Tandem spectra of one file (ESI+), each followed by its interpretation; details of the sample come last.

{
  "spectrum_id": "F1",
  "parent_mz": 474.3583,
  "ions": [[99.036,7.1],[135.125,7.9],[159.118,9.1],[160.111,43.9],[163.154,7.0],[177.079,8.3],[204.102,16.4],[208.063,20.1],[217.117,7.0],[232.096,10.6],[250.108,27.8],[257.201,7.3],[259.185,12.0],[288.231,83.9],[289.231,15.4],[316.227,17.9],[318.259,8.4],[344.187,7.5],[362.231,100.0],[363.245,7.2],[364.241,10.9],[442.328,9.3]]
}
Best ion formula, uncertain: C29H48NO4+. Confidence 0.85. RT = 8.9 min.
Assigned peaks: 442.328 = C28H44NO3+ loss of CH4O; 362.231 = C21H32NO4+; 316.227 = C20H30NO2+; 288.231 = C19H30NO+; 250.108 = C13H16NO4+; 232.096 = C13H14NO3+; 204.102 = C12H14NO2+; 160.111 = C11H14N+; 159.118 = C12H15+

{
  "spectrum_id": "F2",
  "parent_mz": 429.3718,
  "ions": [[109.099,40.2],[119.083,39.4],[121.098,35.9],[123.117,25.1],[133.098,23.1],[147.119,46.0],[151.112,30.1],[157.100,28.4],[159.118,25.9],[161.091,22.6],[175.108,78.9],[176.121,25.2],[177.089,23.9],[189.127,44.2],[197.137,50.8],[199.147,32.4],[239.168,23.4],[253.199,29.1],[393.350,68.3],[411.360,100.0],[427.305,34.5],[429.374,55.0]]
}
Ion formula C29H49O2+; adduct and structure open. Some main peaks are unassigned, so the spectrum may be mixed. RT = 8.8 min

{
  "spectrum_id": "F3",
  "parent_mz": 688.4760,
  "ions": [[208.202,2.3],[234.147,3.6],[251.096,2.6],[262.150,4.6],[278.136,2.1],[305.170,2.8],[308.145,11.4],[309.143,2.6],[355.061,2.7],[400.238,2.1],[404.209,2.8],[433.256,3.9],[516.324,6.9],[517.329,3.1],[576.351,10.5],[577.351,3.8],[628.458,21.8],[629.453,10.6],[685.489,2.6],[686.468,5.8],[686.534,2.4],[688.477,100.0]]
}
Losses from the precursor: C2H4O2 to 628.458. RT = 8.8 min

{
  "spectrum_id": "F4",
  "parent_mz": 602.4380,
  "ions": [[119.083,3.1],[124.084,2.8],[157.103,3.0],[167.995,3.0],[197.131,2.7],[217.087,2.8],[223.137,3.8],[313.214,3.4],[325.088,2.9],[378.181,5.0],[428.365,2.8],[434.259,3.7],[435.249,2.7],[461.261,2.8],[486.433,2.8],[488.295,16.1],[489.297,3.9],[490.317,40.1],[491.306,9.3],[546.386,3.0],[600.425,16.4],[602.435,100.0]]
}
Best ion formula, uncertain: C34H61NNaO6+. This scan alone may not settle the call. Confidence 0.77. RT = 8.9 min.
Assigned peaks: 602.435 = precursor; 490.317 = C26H45NNaO6+; 488.295 = C26H43NNaO6+; 486.433 = C32H56NO2+; 217.087 = C13H13O3+

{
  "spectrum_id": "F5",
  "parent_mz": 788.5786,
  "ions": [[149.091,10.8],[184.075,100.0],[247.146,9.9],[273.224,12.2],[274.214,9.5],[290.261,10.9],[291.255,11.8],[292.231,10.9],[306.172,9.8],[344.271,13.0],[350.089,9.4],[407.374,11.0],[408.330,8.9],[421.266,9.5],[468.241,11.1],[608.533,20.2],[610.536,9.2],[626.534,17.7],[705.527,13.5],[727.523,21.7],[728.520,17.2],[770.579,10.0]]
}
Best ion formula, uncertain: C43H83NO9P+. RT = 8.9 min.
Assigned peaks: 728.520 = C40H75NO8P+ loss of C3H8O; 727.523 = C41H76O8P+ loss of C2H7NO; 626.534 = C37H72NO6+; 408.330 = C21H46NO6+; 306.172 = C17H24NO4+

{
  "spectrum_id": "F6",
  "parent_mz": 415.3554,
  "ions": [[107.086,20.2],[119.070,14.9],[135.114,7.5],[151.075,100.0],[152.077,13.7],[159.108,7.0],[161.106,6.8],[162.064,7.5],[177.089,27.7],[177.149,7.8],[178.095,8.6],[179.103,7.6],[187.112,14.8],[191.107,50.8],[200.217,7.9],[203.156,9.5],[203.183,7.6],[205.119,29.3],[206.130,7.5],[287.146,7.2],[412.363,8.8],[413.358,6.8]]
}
Best ion formula, uncertain: C28H47O2+. Confidence 0.63. RT = 8.9 min.
Assigned peaks: 191.107 = C12H15O2+; 187.112 = C13H15O+; 151.075 = C9H11O2+; 107.086 = C8H11+
Ranked candidates for C28H46O2 [M+H]+: dehydro-gamma-tocopherol, Cc1c(O)cc2c(c1C)OC(C)(CCCC(C)CCCC(C)CCCC(C)C)C=C2: 0.14; CC(=CCCC1(C)CCc2cc(O)c(C)c(C)c2O1)CCCC(C)CCCC(C)C: 0.09; CC(C)=CCCC(C)CCCC(C)CCCC1(C)CCc2cc(O)c(C)c(C)c2O1: 0.08; CC(=CCCC(C)CCCC1(C)CCc2cc(O)c(C)c(C)c2O1)CCCC(C)C: 0.07; CC(C)=CCCC(C)CCCC(C)CCCC1(C)CCc2c(C)c(O)cc(C)c2O1: 0.05; something else: 0.57

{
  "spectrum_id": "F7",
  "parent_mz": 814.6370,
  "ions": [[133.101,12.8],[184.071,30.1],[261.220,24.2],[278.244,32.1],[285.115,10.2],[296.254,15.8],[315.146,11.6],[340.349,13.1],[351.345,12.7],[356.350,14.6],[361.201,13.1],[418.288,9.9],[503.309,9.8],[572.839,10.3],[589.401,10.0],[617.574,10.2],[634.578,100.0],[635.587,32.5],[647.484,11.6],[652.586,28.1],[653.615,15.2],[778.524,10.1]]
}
Losses from the precursor: C6H10O5 to 652.586, C6H12O6 to 634.578. Low-mass fragments fit 133.101 C10H13+. RT = 8.9 min

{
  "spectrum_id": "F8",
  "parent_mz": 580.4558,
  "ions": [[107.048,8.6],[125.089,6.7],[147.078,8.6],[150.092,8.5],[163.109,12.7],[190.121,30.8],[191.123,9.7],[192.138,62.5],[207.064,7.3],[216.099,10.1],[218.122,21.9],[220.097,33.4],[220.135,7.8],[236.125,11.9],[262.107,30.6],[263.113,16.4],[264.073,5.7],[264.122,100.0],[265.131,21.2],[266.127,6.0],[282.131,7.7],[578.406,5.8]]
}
Best ion formula, uncertain: C34H62NO6+. Another ion of the same compound would help confirm this. Confidence 0.74. RT = 8.9 min.
Assigned peaks: 282.131 = C14H20NO5+; 264.122 = C14H18NO4+; 262.107 = C14H16NO4+; 220.097 = C12H14NO3+; 207.064 = C11H11O4+; 192.138 = C12H18NO+; 150.092 = C9H12NO+; 107.048 = C7H7O+

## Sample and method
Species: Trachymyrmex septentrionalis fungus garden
Mass spectrometer: maXis
Study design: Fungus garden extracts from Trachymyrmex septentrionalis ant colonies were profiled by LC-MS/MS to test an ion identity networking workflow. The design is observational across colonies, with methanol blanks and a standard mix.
Preparation in this study: Fungus gardens extracted with dichloromethane:methanol 2:1; UltiMate 3000 UPLC, Kinetex C18 1.7 um 50x2.1 mm column, maXis Q-TOF, ESI positive.
Run details: extract: dichloromethane-methanol 2:1; method: reverse phase C18, ESI positive, maXis Q-TOF; material: fungus garden; latitude and longitude as deposited: 34.58 N, 78.45 W
Project: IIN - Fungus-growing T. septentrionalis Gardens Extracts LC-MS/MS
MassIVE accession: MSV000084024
